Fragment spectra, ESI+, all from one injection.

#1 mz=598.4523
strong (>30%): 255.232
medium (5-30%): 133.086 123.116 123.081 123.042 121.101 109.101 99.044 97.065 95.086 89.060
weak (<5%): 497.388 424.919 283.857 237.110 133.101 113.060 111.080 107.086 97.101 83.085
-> Tentatively CCCCCCCCCCCCCC(=O)OCCOCCOCCOCCOCCOCCOCCOCCO or a related isomer (C30H60O10, [M+NH4]+). Retention 663 s.
Possible structures for C30H60O10 [M+NH4]+ (probability): CCCCCCCCCCCCCC(=O)OCCOCCOCCOCCOCCOCCOCCOCCO: 41% | other: 59%

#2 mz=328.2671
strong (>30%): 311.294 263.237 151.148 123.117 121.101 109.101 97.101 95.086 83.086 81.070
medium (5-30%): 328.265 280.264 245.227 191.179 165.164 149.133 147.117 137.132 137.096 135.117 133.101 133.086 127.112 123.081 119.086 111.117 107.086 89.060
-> Losses from the precursor: CH4S to 280.264. Low-mass fragments fit 123.117 C9H15+, 109.101 C8H13+, 95.086 C7H11+. Retention 664 s.

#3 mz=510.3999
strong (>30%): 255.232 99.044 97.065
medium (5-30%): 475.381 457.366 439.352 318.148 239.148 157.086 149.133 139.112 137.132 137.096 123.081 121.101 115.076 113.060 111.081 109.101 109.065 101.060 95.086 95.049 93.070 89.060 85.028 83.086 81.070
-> Tentatively CCCCCCCCCCCCCC(=O)OCCOCCOCCOCCOCCOCCO or a related isomer (C26H52O8, [M+NH4]+). Retention 665 s.
Possible structures for C26H52O8 [M+NH4]+ (probability): CCCCCCCCCCCCCC(=O)OCCOCCOCCOCCOCCOCCO: 36% | other: 64%

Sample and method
Source given for the study: environmental samples
Instrument: Q Exactive
Study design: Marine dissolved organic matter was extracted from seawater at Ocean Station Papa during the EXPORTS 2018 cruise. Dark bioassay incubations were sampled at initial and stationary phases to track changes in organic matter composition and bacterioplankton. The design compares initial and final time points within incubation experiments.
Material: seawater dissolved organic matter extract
Setting: dark incubation experiment
Time: initial
Extract: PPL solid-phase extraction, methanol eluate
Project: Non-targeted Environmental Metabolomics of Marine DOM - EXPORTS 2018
